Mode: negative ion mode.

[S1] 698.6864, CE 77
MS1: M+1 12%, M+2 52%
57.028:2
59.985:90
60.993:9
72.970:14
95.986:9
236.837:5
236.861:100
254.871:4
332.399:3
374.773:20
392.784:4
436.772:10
Likely inorganic or metal-containing ion. (p = 0.80). RT = 1078 s

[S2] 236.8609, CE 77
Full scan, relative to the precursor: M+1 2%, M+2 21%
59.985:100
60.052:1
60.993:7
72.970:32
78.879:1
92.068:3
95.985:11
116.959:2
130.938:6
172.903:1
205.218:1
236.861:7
Likely inorganic or metal-containing ion. (p = 0.80). RT = 1080 s

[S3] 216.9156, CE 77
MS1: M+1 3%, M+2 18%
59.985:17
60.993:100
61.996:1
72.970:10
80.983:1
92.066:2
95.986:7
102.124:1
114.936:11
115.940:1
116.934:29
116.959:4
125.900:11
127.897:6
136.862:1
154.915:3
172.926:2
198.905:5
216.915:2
Likely inorganic or metal-containing ion. (p = 0.80). RT = 1080 s

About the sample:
Instrument: Thermo Q Exactive Orbitrap
Method: MS/MS negative mode
Run type: pooled QC
This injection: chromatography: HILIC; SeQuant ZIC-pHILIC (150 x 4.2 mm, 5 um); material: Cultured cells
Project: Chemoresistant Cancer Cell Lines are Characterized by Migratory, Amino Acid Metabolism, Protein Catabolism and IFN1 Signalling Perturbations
